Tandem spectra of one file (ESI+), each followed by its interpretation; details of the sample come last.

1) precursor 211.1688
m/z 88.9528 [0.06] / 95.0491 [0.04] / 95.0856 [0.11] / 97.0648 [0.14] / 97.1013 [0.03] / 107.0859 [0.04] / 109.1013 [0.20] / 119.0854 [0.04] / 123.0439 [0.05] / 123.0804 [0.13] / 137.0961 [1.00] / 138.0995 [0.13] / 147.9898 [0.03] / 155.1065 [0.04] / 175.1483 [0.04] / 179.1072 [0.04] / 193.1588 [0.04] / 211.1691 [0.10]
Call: Ion C13H23O2+, likely [M+H]+ of C13H22O2; structure open. Eluted at 508 s.
Peaks:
  211.1691: C13H23O2+ precursor
  137.0961: C9H13O+ (loss of C4H10O)
  123.0804: C8H11O+ (loss of C5H12O)
  109.1013: C8H13+
  97.0648: C6H9O+
  95.0856: C7H11+
  95.0491: C6H7O+

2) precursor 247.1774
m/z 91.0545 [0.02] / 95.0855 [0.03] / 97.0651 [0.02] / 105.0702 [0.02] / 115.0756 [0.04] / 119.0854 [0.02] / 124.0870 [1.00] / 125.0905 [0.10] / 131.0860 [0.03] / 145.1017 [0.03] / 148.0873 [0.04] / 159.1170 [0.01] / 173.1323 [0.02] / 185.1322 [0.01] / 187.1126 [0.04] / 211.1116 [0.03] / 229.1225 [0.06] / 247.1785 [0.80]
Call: Tentatively Dicyclohexylurea, O=C(NC1CCCCC1)NC1CCCCC1 (C13H24N2O, [M+Na]+). This ion alone may not settle the call. Eluted at 511 s.

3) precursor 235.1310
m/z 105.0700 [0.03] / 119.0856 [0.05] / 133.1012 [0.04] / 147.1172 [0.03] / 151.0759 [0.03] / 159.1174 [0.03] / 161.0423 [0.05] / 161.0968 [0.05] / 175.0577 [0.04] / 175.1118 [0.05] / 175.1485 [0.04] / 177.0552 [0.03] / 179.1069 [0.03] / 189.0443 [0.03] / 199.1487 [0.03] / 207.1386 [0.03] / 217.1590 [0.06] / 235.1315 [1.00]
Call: Ion formula C14H19O3+; adduct and structure open. Eluted at 515 s.
Peaks:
  235.1315: C14H19O3+ precursor
  207.1386: C13H19O2+ (loss of CO)
  179.1069: C11H15O2+ (loss of C3H4O)
  177.0552: C10H9O3+ (loss of C4H10)
  175.1118: C12H15O+ (loss of C2H4O2)
  161.0968: C11H13O+ (loss of C3H6O2)
  159.1174: C12H15+ (loss of C2H4O3)
  151.0759: C9H11O2+ (loss of C5H8O)
  147.1172: C11H15+ (loss of C3H4O3)
  133.1012: C10H13+
  119.0856: C9H11+
  105.0700: C8H9+

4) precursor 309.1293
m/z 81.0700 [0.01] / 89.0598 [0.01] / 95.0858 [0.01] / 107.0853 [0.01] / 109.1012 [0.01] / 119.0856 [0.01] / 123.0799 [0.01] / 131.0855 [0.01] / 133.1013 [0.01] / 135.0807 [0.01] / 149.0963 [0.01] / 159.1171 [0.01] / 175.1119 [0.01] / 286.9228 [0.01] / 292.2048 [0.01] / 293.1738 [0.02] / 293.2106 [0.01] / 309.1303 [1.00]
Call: Tentative composition C14H22NaO6+. This scan alone may not settle the call. Eluted at 516 s.
Peaks:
  309.1303: C14H22NaO6+ precursor
  175.1119: C12H15O+
  159.1171: C12H15+
  149.0963: C10H13O+
  135.0807: C9H11O+
  133.1013: C10H13+
  131.0855: C10H11+
  123.0799: C8H11O+
  119.0856: C9H11+
  109.1012: C8H13+
  107.0853: C8H11+
  95.0858: C7H11+
  89.0598: C4H9O2+
  81.0700: C6H9+

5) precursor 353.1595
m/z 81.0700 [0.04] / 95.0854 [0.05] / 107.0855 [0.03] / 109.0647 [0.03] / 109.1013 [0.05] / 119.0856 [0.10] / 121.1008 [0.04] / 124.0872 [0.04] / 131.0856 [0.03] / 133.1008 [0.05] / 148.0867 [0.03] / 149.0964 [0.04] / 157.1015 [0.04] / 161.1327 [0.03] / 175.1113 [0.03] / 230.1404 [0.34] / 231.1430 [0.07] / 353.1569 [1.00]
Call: Low-mass fragments fit 161.1327 C12H17+, 157.1015 C12H13+, 133.1008 C10H13+, 131.0856 C10H11+, 121.1008 C9H13+, 119.0856 C9H11+, 109.1013 C8H13+, 107.0855 C8H11+, 95.0854 C7H11+, 81.0700 C6H9+. Eluted at 516 s.

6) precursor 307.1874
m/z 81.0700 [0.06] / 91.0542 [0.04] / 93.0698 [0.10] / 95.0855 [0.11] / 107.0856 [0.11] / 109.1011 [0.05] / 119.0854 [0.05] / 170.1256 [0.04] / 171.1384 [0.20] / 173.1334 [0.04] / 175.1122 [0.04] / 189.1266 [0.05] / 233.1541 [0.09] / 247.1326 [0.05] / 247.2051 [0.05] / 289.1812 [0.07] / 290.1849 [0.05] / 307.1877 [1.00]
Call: Ion C16H28NaO4+, likely [M+Na]+ of C16H28O4; structure open. This scan alone may not settle the call. Eluted at 520 s.
Peaks:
  307.1877: C16H28NaO4+ precursor
  233.1541: C15H21O2+ (loss of CH7NaO2)
  189.1266: C13H17O+
  173.1334: C13H17+
  171.1384: C10H19O2+
  119.0854: C9H11+
  109.1011: C8H13+
  107.0856: C8H11+
  95.0855: C7H11+
  93.0698: C7H9+
  91.0542: C7H7+
  81.0700: C6H9+

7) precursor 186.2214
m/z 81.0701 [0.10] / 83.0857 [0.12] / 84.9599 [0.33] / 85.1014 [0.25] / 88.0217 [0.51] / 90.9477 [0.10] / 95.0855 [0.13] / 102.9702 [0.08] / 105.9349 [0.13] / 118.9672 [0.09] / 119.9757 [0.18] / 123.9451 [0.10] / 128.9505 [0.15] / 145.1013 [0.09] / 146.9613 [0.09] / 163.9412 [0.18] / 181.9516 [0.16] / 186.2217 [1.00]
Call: Ion formula C12H28N+; adduct and structure open. This scan alone may not settle the call. Eluted at 523 s.

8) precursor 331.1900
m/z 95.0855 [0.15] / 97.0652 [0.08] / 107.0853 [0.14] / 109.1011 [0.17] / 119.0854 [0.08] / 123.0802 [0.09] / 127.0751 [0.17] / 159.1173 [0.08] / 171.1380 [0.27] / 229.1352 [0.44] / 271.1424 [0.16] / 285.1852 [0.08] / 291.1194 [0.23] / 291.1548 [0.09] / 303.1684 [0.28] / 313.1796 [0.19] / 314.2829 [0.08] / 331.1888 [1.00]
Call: Ion formula C20H27O4+; adduct and structure open. Eluted at 524 s.
Peaks:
  331.1888: C20H27O4+ precursor
  313.1796: C20H25O3+ (loss of H2O)
  285.1852: C19H25O2+ (loss of CH2O2)
  171.1380: C10H19O2+
  159.1173: C12H15+
  127.0751: C7H11O2+
  123.0802: C8H11O+
  119.0854: C9H11+
  109.1011: C8H13+
  107.0853: C8H11+
  97.0652: C6H9O+
  95.0855: C7H11+

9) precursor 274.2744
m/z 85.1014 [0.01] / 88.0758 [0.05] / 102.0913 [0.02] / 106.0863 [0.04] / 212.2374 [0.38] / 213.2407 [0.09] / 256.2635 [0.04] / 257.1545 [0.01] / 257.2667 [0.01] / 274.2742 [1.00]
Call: [M+H]+ of C16H35NO2; a weak lead is Lauryldiethanolamine, CCCCCCCCCCCCN(CCO)CCO or something close to it. Class: Organonitrogen compounds. Eluted at 526 s.
Peaks:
  274.2742: C16H36NO2+ precursor
  256.2635: C16H34NO+ (loss of H2O)
  212.2374: C14H30N+ (loss of C2H6O2)
  106.0863: C4H12NO2+
  102.0913: C5H12NO+
  88.0758: C4H10NO+
Possible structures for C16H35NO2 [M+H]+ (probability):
  Lauryldiethanolamine, CCCCCCCCCCCCN(CCO)CCO 0.68
  not listed 0.32

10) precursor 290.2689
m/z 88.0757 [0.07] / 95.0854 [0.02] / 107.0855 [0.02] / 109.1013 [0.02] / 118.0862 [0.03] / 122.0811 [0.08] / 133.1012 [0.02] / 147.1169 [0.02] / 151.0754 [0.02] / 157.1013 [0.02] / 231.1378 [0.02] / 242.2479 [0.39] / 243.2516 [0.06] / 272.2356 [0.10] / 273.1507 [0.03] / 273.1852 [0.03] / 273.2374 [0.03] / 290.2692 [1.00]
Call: Tentative composition C16H36NO3+. Eluted at 526 s.
Peaks:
  290.2692: C16H36NO3+ precursor
  242.2479: C15H32NO+ (loss of CH4O2)
  147.1169: C11H15+
  133.1012: C10H13+
  122.0811: C4H12NO3+
  118.0862: C5H12NO2+
  109.1013: C8H13+
  107.0855: C8H11+
  95.0854: C7H11+
  88.0757: C4H10NO+

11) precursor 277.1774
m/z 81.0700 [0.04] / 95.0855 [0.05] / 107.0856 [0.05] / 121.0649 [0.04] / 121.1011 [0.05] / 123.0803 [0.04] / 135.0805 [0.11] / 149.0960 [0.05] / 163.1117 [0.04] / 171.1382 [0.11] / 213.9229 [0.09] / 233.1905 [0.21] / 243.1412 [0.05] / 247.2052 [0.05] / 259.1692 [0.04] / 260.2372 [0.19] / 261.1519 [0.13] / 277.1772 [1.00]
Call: Low-mass fragments fit 121.1011 C9H13+, 107.0856 C8H11+, 95.0855 C7H11+, 81.0700 C6H9+. Eluted at 528 s.

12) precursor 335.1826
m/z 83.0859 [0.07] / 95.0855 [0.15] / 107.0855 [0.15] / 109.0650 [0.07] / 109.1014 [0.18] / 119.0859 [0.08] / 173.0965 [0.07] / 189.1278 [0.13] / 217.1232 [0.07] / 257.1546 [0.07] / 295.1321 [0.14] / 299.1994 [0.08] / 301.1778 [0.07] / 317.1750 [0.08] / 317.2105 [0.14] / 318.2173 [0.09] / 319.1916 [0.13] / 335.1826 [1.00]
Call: Tentative composition C17H28NaO5+. Eluted at 530 s.
Peaks:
  335.1826: C17H28NaO5+ precursor
  257.1546: C17H21O2+ (loss of H7NaO3)
  217.1232: C14H17O2+
  189.1278: C13H17O+
  173.0965: C12H13O+
  119.0859: C9H11+
  109.1014: C8H13+
  109.0650: C7H9O+
  107.0855: C8H11+
  95.0855: C7H11+
  83.0859: C6H11+
Possible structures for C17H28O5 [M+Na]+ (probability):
  Arteether, CCOC1OC2OC3(C)CCC4C(C)CCC(C1C)C24OO3 0.25
  CC1CCC2C(C)C(CCO)OC3OC4(C)CCC1C32OO4 0.03
  not listed 0.72

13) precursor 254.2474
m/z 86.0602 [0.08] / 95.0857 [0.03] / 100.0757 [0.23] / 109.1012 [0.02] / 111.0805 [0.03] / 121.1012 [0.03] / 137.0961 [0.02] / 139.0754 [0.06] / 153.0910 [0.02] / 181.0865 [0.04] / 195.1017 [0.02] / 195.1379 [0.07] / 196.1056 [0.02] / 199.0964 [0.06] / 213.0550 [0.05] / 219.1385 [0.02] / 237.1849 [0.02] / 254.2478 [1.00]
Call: Tentative composition C16H32NO+. Possibly formed in the source. Eluted at 534 s.
Peaks:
  254.2478: C16H32NO+ precursor
  137.0961: C9H13O+
  121.1012: C9H13+
  111.0805: C7H11O+
  109.1012: C8H13+
  100.0757: C5H10NO+
  95.0857: C7H11+
  86.0602: C4H8NO+

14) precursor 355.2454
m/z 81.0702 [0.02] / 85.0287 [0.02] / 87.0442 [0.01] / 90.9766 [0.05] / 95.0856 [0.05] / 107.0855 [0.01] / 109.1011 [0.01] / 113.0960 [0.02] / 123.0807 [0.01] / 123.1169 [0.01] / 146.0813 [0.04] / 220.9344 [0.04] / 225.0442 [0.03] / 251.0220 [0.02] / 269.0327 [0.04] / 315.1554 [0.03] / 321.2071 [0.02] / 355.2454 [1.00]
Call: Tentative composition C20H35O5+. This ion alone may not settle the call. Eluted at 535 s.
Peaks:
  355.2454: C20H35O5+ precursor
  321.2071: C19H29O4+ (loss of CH6O)
  123.1169: C9H15+
  123.0807: C8H11O+
  113.0960: C7H13O+
  109.1011: C8H13+
  107.0855: C8H11+
  95.0856: C7H11+
  87.0442: C4H7O2+
  85.0287: C4H5O2+
  81.0702: C6H9+

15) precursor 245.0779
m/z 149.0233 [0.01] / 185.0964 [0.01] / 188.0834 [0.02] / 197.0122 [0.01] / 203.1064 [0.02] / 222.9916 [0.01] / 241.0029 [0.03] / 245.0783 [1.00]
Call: Ion formula C12H14NaO4+; adduct and structure open. This scan alone may not settle the call. Eluted at 536 s.

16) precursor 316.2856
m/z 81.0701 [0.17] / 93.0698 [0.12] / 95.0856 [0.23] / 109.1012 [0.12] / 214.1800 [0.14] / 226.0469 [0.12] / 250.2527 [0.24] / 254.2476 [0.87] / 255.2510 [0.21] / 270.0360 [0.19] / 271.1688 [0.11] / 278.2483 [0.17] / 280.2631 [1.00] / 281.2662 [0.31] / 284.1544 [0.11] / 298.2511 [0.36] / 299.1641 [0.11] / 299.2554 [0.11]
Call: Tentative composition C18H38NO3+. Eluted at 537 s.
Peaks:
  280.2631: C18H34NO+ (loss of 2 H2O)
  254.2476: C16H32NO+ (loss of C2H6O2)
  250.2527: C17H32N+ (loss of CH6O3)
  214.1800: C12H24NO2+
  109.1012: C8H13+
  95.0856: C7H11+
  93.0698: C7H9+
  81.0701: C6H9+

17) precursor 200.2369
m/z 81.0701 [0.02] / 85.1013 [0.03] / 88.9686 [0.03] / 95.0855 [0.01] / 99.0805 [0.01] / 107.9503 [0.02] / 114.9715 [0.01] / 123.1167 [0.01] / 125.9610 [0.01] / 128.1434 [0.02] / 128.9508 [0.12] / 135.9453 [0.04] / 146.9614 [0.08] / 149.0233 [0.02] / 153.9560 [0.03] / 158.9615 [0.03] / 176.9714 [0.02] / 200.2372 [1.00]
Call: Tentative composition C13H30N+. This spectrum alone may not be enough to confirm it. Eluted at 538 s.

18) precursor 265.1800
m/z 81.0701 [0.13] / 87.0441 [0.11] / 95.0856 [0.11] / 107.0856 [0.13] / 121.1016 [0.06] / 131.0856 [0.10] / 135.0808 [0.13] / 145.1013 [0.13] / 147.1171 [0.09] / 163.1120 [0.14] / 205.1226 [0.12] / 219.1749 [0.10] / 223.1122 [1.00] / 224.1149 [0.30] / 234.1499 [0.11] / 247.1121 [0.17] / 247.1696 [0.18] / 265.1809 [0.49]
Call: Ion formula C16H25O3+; adduct and structure open. Eluted at 542 s.

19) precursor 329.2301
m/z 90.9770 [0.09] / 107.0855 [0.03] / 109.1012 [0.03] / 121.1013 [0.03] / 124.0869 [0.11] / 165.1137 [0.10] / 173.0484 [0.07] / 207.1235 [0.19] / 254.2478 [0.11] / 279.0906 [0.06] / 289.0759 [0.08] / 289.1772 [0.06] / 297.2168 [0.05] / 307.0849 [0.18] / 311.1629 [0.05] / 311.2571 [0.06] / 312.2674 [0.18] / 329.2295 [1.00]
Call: Tentative composition C16H34NaO5+. This ion alone may not settle the call. Eluted at 545 s.

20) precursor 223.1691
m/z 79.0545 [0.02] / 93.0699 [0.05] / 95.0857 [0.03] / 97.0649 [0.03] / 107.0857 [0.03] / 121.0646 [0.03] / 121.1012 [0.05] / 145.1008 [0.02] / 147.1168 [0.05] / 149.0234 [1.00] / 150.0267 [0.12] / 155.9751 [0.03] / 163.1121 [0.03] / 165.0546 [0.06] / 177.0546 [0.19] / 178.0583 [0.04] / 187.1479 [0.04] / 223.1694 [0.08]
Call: Ion formula C14H23O2+; adduct and structure open. This scan alone may not settle the call. Some main peaks are unassigned, so the spectrum may be mixed. Eluted at 548 s.

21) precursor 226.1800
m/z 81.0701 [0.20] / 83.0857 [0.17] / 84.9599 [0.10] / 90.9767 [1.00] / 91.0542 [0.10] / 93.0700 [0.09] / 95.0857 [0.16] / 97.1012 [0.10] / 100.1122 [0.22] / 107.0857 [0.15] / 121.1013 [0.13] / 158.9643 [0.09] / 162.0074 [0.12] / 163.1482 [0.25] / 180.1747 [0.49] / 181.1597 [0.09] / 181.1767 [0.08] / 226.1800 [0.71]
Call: Tentative composition C13H24NO2+. Eluted at 549 s.
Peaks:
  226.1800: C13H24NO2+ precursor
  181.1597: C12H21O+ (loss of CH3NO)
  180.1747: C12H22N+ (loss of CH2O2)
  163.1482: C12H19+ (loss of CH5NO2)
  121.1013: C9H13+
  107.0857: C8H11+
  100.1122: C6H14N+
  97.1012: C7H13+
  95.0857: C7H11+
  93.0700: C7H9+
  91.0542: C7H7+
  83.0857: C6H11+
  81.0701: C6H9+

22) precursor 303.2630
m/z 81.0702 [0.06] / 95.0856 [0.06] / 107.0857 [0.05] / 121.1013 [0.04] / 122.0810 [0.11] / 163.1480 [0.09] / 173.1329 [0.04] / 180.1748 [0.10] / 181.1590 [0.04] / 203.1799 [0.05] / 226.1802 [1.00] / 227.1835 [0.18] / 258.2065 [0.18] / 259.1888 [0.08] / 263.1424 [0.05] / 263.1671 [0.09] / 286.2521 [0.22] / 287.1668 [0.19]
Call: [M+NH4]+ of C16H31NO3; a weak lead is Gly-C14:0, CCCCCCCCCCCCCC(=O)NCC(=O)O or something close to it. Eluted at 549 s.
Peaks:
  258.2065: C14H28NO3+ (loss of C2H7N)
  226.1802: C13H24NO2+ (loss of C3H11NO)
  203.1799: C15H23+
  163.1480: C12H19+
  122.0810: C4H12NO3+
  121.1013: C9H13+
  107.0857: C8H11+
  95.0856: C7H11+
  81.0702: C6H9+
Possible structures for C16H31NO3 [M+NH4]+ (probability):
  Gly-C14:0, CCCCCCCCCCCCCC(=O)NCC(=O)O 0.09
  CC(C)NC(=O)CCCCCCCCCCCC(=O)O (in silico) 0.03
  not listed 0.88

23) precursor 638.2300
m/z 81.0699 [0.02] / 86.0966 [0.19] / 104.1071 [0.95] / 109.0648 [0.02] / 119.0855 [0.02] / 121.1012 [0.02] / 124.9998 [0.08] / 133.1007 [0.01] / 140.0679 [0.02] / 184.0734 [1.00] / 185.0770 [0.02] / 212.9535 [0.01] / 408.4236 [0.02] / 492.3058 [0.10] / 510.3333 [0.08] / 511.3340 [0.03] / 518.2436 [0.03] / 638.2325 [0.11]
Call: Low-mass fragments fit 104.1071 C5H14NO+, 86.0966 C5H12N+. Commonly read as 104.1071 (choline), though other structures fit. Eluted at 551 s.

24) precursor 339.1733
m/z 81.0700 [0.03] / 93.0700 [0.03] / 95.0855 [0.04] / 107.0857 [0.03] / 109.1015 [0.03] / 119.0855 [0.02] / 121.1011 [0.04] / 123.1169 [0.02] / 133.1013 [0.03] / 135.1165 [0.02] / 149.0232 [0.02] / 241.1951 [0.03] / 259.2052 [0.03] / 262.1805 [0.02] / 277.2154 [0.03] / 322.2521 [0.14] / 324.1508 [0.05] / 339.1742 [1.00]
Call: Precursor loses H3PO4 to 241.1951. Low-mass fragments fit 135.1165 C10H15+, 133.1013 C10H13+, 123.1169 C9H15+, 121.1011 C9H13+, 119.0855 C9H11+, 109.1015 C8H13+, 107.0857 C8H11+, 95.0855 C7H11+, 93.0700 C7H9+, 81.0700 C6H9+. Eluted at 551 s.

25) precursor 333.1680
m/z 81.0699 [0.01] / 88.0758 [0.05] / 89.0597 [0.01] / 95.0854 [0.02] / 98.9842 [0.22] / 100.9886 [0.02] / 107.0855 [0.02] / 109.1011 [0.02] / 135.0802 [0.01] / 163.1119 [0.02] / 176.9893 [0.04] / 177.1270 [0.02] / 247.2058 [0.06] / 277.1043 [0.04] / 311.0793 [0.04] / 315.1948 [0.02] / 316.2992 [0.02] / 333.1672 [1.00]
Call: Tentative composition C17H26NaO5+. This scan alone may not settle the call. Eluted at 553 s.
Peaks:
  333.1672: C17H26NaO5+ precursor
  277.1043: C13H18NaO5+ (loss of C4H8)
  177.1270: C12H17O+
  163.1119: C11H15O+
  135.0802: C9H11O+
  109.1011: C8H13+
  107.0855: C8H11+
  95.0854: C7H11+
  81.0699: C6H9+

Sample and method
Source given for the study: environmental samples
Mass spectrometer: Q Exactive
Preparation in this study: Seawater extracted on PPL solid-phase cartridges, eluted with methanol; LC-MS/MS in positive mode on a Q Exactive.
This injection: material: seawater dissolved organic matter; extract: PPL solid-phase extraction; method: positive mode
Dataset: Marine DOM Hawaii K-Bay Survey
Tags: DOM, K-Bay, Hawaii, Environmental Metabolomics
